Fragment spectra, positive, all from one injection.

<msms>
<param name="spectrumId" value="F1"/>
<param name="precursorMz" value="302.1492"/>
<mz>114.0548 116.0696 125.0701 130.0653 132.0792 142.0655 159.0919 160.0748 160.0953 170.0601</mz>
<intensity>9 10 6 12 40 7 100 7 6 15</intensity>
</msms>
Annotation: Likely trp-pro, NC(Cc1c[nH]c2ccccc12)C(=O)N1CCCC1C(=O)O or a close isomer (C16H19N3O3, [M+H]+). Confidence 0.85. Eluted at 197 s.
Annotated peaks: 170.0601 C11H8NO+ | 160.0748 C10H10NO+ | 159.0919 C10H11N2+ | 142.0655 C10H8N+ | 130.0653 C9H8N+ | 125.0701 C6H9N2O+ | 116.0696 C5H10NO2+ | 114.0548 C5H8NO2+
Possible structures for C16H19N3O3 [M+H]+ (probability): trp-pro, NC(Cc1c[nH]c2ccccc12)C(=O)N1CCCC1C(=O)O, p=85% | other, p=15%

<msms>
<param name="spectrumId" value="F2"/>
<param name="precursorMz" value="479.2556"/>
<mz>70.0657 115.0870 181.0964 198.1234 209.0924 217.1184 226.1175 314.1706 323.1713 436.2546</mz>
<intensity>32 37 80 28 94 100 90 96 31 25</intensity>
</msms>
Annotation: Small ions: 115.0870 C5H11N2O+, 70.0657 C4H8N+. Commonly read as 70.0657 (proline immonium), though other structures fit. No formula scored well. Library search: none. Eluted at 221 s.

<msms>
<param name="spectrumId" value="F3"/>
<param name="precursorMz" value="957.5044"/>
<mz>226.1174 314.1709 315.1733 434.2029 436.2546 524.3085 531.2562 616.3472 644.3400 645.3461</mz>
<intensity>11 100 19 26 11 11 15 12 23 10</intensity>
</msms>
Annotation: Ion C45H69N10O13+, likely [M+H]+ of C45H68N10O13; structure open. Confidence 0.74. Eluted at 224 s.

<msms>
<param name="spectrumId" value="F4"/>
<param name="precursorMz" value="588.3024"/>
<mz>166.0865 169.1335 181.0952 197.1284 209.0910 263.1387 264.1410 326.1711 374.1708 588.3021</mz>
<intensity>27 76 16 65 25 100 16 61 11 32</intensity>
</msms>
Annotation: Likely CC(C)C(NC(=O)C1CCCN1)C(=O)NC(CCC(=O)O)C(=O)N1CCCC1C(=O)NC(Cc1ccccc1)C(=O)O or a close isomer (C29H41N5O8, [M+H]+). Class: Polypeptides. Confidence 0.80. Eluted at 225 s.
Annotated peaks: 588.3021 C29H42N5O8+ (precursor) | 374.1708 C19H24N3O5+ | 326.1711 C15H24N3O5+ | 263.1387 C14H19N2O3+ | 209.0910 C10H13N2O3+ | 197.1284 C10H17N2O2+ | 181.0952 C7H11N5O+• | 169.1335 C9H17N2O+ | 166.0865 C9H12NO2+
Possible structures for C29H41N5O8 [M+H]+ (probability): CC(C)C(NC(=O)C1CCCN1)C(=O)NC(CCC(=O)O)C(=O)N1CCCC1C(=O)NC(Cc1ccccc1)C(=O)O, p=80% | other, p=20%

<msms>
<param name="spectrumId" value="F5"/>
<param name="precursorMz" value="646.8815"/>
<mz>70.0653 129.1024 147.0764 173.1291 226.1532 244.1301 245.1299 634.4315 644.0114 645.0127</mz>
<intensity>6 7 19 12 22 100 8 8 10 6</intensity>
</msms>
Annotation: Small ions: 147.0764 C5H11N2O3+, 129.1024 C6H13N2O+, 70.0653 C4H8N+. No formula scored well. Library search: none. Eluted at 230 s.

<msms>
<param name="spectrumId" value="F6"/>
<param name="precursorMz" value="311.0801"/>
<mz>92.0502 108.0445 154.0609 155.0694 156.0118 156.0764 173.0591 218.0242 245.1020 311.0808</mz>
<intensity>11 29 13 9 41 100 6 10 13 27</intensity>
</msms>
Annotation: [M+H]+ of C12H14N4O4S, probably Sulfadimethoxine, COc1cc(NS(=O)(=O)c2ccc(N)cc2)nc(OC)n1. Class: Benzene and substituted derivatives. Confidence 0.79. Eluted at 261 s.
Annotated peaks: 311.0808 C12H15N4O4S+ (precursor) | 245.1020 C12H13N4O2+ (loss of H2O2S) | 156.0764 C6H10N3O2+ (piece *Nc1cc(OC)nc(OC)n1) | 156.0118 C6H6NO2S+ (piece *S(=O)(=O)c1ccc(N)cc1) | 155.0694 C8H11O3+ | 154.0609 C6H8N3O2+ (piece *Nc1cc(OC)nc(OC)n1) | 108.0445 C6H6NO+ | 92.0502 C6H6N+ (piece *c1ccc(N)cc1)
Possible structures for C12H14N4O4S [M+H]+ (probability): Sulfadimethoxine, COc1cc(NS(=O)(=O)c2ccc(N)cc2)nc(OC)n1, p=79% | sulphamoprine, COc1cc(OC)nc(NS(=O)(=O)c2ccc(N)cc2)n1, p=9% | Sulfadoxine, COc1ncnc(NS(=O)(=O)c2ccc(N)cc2)c1OC, p=5% | other, p=7%

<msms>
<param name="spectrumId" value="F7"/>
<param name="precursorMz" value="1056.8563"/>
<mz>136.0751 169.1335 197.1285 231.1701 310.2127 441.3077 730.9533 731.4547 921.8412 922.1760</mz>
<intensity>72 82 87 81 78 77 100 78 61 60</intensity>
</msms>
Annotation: Small ions: 169.1335 C9H17N2O+. No formula scored well. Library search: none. Eluted at 309 s.

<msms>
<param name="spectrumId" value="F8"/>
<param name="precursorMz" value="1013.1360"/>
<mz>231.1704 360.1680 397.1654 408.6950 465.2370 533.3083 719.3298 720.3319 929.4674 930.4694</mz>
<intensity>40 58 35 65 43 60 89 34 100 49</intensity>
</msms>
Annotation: No formula scored well. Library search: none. Eluted at 310 s.

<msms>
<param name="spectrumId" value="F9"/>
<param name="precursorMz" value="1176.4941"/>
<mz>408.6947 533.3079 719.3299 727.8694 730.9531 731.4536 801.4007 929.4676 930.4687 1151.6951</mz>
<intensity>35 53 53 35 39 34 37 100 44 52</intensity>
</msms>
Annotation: No formula scored well. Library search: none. Eluted at 311 s.

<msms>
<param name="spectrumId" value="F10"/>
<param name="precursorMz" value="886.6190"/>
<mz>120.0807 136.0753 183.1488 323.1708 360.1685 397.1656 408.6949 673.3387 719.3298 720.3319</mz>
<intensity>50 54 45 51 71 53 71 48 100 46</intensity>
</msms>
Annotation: Small ions: 136.0753 C8H10NO+, 120.0807 C8H10N+. Commonly read as 136.0753 (tyrosine immonium), 120.0807 (phenylalanine immonium), though other structures fit. No formula scored well. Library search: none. Eluted at 312 s.

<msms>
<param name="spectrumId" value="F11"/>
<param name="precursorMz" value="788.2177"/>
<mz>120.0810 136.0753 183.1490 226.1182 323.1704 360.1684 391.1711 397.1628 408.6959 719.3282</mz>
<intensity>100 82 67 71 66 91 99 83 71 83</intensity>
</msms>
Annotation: Small ions: 136.0753 C8H10NO+, 120.0810 C8H10N+. Commonly read as 136.0753 (tyrosine immonium), 120.0810 (phenylalanine immonium), though other structures fit. No formula scored well. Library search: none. Eluted at 312 s.

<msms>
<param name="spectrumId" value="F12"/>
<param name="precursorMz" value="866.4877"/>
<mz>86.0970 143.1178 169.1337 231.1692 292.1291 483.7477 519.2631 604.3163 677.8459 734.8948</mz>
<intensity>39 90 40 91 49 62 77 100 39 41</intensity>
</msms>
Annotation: Small ions: 169.1337 C9H17N2O+, 143.1178 C7H15N2O+, 86.0970 C5H12N+. Commonly read as 86.0970 (leucine or isoleucine immonium), though other structures fit. No formula scored well. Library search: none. Eluted at 315 s.

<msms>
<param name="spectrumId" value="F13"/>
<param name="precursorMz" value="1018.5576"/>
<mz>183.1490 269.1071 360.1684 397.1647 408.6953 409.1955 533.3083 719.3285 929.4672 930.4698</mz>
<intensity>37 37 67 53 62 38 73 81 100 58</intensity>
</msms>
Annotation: No formula scored well. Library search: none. Eluted at 316 s.

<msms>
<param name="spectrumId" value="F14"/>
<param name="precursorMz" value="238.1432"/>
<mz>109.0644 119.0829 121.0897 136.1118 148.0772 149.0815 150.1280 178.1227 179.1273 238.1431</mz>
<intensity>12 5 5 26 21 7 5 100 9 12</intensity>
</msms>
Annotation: Ion C13H20NO3+, likely [M+H]+ of C13H19NO3; structure open. Confidence 0.85. Eluted at 325 s.
Annotated peaks: 238.1431 C13H20NO3+ (precursor) | 178.1227 C11H16NO+ (loss of C2H4O2) | 150.1280 C10H16N+ (loss of C3H4O3) | 136.1118 C9H14N+ | 109.0644 C7H9O+

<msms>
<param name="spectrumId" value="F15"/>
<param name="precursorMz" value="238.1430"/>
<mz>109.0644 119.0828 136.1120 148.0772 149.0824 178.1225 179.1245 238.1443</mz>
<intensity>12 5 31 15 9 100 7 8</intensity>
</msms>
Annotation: Ion C13H20NO3+, likely [M+H]+ of C13H19NO3; structure open. Confidence 0.85. Eluted at 326 s.
Annotated peaks: 238.1443 C13H20NO3+ (precursor) | 178.1225 C11H16NO+ (loss of C2H4O2) | 136.1120 C9H14N+ | 109.0644 C7H9O+

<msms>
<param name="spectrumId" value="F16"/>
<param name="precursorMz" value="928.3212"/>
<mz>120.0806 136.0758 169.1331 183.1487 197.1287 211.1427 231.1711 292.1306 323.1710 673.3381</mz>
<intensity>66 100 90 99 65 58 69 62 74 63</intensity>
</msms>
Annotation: Small ions: 169.1331 C9H17N2O+, 136.0758 C8H10NO+, 120.0806 C8H10N+. Commonly read as 136.0758 (tyrosine immonium), 120.0806 (phenylalanine immonium), though other structures fit. No formula scored well. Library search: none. Eluted at 329 s.

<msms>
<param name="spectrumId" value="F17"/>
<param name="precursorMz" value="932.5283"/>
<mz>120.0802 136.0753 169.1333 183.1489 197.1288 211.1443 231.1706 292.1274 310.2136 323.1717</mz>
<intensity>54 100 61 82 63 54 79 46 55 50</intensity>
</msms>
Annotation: Small ions: 169.1333 C9H17N2O+, 136.0753 C8H10NO+, 120.0802 C8H10N+. Commonly read as 136.0753 (tyrosine immonium), 120.0802 (phenylalanine immonium), though other structures fit. No formula scored well. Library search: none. Eluted at 330 s.

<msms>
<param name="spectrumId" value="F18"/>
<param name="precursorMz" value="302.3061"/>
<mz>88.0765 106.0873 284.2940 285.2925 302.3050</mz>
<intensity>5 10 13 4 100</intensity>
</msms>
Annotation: Ion C18H40NO2+, likely [M+H]+ of C18H39NO2; structure open. This scan alone may not settle the call. Confidence 0.82. Eluted at 383 s.
Annotated peaks: 302.3050 C18H40NO2+ (precursor) | 284.2940 C18H38NO+ (loss of H2O) | 88.0765 C4H10NO+
Possible structures for C18H39NO2 [M+H]+ (probability): 2,2'-(Tetradecylimino)diethanol, CCCCCCCCCCCCCCN(CCO)CCO, p=28% | other, p=72%

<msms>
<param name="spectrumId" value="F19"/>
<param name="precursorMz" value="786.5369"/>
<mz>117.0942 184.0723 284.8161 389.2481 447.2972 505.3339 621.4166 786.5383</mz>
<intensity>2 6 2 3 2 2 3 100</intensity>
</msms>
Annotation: Tentative composition C44H78NNaO7P+. This ion alone may not settle the call. Confidence 0.68. Eluted at 606 s.
Annotated peaks: 786.5383 C44H78NNaO7P+ (precursor) | 621.4166 C35H60NO6P+• | 389.2481 C27H33O2+

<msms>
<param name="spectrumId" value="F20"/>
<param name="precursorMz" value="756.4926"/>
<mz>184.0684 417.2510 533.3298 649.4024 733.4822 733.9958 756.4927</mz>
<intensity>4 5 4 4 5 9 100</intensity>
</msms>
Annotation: Tentative composition C44H71NO7P+. This scan alone may not settle the call. Eluted at 616 s.

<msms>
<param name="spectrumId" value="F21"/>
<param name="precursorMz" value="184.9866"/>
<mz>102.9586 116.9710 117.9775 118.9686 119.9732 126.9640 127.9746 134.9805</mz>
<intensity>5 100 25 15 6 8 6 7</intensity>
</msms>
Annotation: Reads as inorganic or metal-containing ion. Confidence 0.80. Eluted at 681 s.

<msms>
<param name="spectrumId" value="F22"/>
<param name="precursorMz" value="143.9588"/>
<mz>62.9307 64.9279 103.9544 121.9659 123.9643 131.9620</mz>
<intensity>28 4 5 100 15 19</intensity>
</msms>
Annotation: Reads as inorganic or metal-containing ion. Confidence 0.80. Eluted at 739 s.

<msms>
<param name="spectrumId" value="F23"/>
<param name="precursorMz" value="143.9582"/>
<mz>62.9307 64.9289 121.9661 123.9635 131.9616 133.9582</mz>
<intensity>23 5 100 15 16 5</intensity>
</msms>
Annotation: Reads as inorganic or metal-containing ion. Confidence 0.80. Eluted at 741 s.

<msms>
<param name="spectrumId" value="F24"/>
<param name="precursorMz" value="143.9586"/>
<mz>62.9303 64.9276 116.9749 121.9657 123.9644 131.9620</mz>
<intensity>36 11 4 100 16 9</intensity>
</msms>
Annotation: Reads as inorganic or metal-containing ion. Confidence 0.80. Eluted at 755 s.

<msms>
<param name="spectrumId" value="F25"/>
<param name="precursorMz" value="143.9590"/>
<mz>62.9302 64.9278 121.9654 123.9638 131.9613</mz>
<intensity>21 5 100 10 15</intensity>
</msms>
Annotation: Reads as inorganic or metal-containing ion. Confidence 0.80. Eluted at 770 s.

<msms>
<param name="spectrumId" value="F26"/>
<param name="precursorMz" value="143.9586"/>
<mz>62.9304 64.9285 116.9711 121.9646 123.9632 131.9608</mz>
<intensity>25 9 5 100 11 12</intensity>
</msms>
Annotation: Reads as inorganic or metal-containing ion. Confidence 0.80. Eluted at 771 s.

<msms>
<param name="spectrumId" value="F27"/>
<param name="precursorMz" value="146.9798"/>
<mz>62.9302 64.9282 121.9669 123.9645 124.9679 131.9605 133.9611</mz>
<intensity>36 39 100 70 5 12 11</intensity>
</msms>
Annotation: Reads as inorganic or metal-containing ion. Confidence 0.80. Eluted at 779 s.

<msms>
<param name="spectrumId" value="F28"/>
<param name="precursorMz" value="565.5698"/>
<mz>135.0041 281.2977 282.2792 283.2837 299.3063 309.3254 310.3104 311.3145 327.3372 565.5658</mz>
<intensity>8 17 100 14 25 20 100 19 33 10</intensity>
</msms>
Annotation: [M+H]+ of C36H72N2O2; a weak lead is N-[2-(hexadecanoylamino)ethyl]octadecanamide, CCCCCCCCCCCCCCCCCC(=O)NCCNC(=O)CCCCCCCCCCCCCCC or something close to it. Class: Fatty Acyls. Confidence 0.64. Eluted at 785 s.
Annotated peaks: 565.5658 C36H73N2O2+ (precursor) | 327.3372 C20H43N2O+ | 310.3104 C20H40NO+ | 309.3254 C20H41N2+ | 299.3063 C18H39N2O+ | 282.2792 C18H36NO+
Possible structures for C36H72N2O2 [M+H]+ (probability): N-[2-(hexadecanoylamino)ethyl]octadecanamide, CCCCCCCCCCCCCCCCCC(=O)NCCNC(=O)CCCCCCCCCCCCCCC, p=64% | other, p=36%

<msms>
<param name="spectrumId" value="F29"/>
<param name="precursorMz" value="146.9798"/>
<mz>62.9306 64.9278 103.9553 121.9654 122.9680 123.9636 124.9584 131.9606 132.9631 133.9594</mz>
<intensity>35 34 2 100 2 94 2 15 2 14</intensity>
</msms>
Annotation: Reads as inorganic or metal-containing ion. Confidence 0.80. Eluted at 788 s.

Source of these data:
Source given for the study: food metagenome
MS platform: maXis
Setting: solid material, frozen
Method: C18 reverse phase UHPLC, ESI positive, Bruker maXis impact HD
Extract: ethanol-water (19:1)
Material: Cheese_sheep_hard
Title: GFOP - Food - Beverage - Data set 1
